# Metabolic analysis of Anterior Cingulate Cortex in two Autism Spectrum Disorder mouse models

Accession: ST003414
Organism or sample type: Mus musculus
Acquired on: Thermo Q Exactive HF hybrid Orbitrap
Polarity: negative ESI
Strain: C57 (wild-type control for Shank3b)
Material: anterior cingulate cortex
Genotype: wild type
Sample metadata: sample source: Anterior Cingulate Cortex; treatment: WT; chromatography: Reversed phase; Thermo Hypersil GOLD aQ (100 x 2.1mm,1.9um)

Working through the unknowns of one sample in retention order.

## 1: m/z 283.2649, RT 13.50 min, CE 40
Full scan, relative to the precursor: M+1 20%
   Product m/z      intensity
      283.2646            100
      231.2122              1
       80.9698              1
Composition C18H35O2-; not identified further. A better scan would help confirm this.
Ranked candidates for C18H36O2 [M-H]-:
stearic acid, CCCCCCCCCCCCCCCCCC(=O)O (0.27)
none of these (0.73)

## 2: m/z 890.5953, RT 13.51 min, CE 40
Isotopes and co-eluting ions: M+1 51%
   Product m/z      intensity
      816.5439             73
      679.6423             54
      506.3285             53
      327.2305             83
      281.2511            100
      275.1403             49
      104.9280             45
Ion formula probably C50H85NO10P-. A better scan would help confirm this.

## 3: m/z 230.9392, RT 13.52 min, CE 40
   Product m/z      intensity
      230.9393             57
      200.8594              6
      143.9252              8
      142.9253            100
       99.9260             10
Likely inorganic or metal-containing ion.

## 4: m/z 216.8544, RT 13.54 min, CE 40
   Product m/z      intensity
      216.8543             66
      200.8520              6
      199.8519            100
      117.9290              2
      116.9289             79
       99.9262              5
Likely inorganic or metal-containing ion.

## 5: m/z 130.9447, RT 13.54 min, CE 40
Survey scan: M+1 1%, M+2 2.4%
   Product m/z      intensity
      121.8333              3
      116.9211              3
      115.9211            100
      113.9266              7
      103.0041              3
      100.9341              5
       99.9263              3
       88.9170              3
Likely inorganic or metal-containing ion.

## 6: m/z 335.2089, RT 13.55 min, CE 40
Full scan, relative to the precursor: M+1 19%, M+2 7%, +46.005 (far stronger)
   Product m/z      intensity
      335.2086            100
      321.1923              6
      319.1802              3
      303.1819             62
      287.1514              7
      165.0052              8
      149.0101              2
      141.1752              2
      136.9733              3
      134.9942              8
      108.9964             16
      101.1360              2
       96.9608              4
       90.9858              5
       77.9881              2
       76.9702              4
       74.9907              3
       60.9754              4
Neutral losses: CH4O to 303.1819. Tentative formulas, best first: C16H31O7- 0.78. The first would be C16H32O7 as [M-H]-. If C16H31O7-: peaks explained: 303.1819 C15H27O6-, 287.1514 C14H23O6-, 165.0052 C4H5O7-, 134.9942 C3H3O6-.

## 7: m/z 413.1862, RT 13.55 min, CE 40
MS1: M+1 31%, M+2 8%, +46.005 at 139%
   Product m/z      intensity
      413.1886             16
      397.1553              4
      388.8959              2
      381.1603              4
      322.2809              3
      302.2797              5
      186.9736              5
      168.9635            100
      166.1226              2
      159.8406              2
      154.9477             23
Tentative formulas, best first: C17H33O9S- 0.15.

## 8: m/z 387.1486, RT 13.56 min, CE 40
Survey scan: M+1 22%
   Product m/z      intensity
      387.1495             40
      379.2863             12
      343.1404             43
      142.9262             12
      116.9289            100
Reads as iron adduct ion (FeC17H31O6-).

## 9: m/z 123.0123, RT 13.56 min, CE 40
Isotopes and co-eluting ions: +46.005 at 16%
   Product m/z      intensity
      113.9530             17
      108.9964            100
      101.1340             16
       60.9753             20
Peaks explained: 108.9964 C2H5O3S-, 60.9753 CHOS-. Ion formula probably C3H7O3S-.
Ranked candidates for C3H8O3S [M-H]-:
propane-1-sulfonic acid, CCCS(=O)(=O)O (0.07)
propane-2-sulphonic acid, CC(C)S(=O)(=O)O (0.04)
none of these (0.89)

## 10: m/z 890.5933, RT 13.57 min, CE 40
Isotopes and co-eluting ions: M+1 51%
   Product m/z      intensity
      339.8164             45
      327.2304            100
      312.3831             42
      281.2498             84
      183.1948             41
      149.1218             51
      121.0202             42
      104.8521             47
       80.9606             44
Composition C50H85NO10P-; not identified further. A better scan would help confirm this.

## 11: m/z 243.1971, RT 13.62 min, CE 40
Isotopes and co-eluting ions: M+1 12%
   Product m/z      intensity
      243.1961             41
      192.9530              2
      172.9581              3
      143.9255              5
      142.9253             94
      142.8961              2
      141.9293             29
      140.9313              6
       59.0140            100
Composition C14H27O3-; not identified further.

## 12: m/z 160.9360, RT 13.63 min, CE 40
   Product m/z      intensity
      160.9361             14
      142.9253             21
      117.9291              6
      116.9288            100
Likely inorganic or metal-containing ion.

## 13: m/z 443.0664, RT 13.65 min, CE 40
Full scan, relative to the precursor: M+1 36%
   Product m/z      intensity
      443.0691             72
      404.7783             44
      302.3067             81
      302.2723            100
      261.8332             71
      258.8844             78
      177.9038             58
Likely inorganic or metal-containing ion. A better scan would help confirm this.

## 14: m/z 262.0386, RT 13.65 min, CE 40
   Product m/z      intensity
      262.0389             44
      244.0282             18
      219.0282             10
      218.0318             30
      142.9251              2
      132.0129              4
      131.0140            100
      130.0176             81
Likely metal adduct ion.

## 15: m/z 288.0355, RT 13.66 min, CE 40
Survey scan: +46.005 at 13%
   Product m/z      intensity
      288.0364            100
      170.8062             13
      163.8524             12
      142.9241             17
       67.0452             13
Likely inorganic or metal-containing ion.

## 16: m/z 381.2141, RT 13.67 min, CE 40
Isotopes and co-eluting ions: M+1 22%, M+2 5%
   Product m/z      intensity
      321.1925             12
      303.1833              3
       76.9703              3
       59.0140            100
Neutral losses: C2H4O2 to 321.1925. Tentative formulas, best first: C17H33O9- 0.82. If C17H33O9-: fragment formulas: 321.1925 C15H29O7-, 59.0140 C2H3O2-.

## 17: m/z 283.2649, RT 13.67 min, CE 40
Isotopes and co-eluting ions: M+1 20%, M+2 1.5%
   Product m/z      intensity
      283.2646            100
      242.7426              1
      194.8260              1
Ion formula probably C18H35O2-. A better scan would help confirm this.

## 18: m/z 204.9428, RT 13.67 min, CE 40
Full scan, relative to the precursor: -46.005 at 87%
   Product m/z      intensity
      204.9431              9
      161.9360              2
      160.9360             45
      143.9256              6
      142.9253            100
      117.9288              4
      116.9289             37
Likely inorganic or metal-containing ion.

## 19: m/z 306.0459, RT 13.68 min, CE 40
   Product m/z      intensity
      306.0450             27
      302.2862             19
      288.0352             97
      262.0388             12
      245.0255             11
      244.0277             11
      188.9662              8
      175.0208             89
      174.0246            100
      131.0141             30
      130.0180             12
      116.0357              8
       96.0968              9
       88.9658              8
Neutral losses: H2O to 288.0352.

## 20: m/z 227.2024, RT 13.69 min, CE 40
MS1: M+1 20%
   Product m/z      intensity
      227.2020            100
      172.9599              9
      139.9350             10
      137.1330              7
Composition C14H27O2-; not identified further.

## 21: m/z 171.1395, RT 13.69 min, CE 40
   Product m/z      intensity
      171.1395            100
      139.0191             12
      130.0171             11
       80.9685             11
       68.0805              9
Composition C10H19O2-; not identified further. The spectrum may be mixed.

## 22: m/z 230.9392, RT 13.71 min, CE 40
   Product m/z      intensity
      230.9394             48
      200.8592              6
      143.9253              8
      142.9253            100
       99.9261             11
Likely inorganic or metal-containing ion.

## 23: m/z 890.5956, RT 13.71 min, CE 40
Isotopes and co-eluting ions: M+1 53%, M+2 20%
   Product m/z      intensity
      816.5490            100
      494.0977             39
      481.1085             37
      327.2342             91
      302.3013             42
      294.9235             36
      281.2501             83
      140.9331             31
Composition C50H85NO10P-; not identified further. A better scan would help confirm this.

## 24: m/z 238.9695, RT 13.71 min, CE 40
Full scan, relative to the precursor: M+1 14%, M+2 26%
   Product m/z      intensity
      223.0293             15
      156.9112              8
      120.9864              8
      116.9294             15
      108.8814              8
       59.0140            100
Tentative formulas, best first: C6H7O6S2- 0.20.

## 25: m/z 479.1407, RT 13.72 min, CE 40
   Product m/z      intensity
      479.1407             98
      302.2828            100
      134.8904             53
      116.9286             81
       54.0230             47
Ion formula probably C24H23N4O5S-. The spectrum may be mixed.
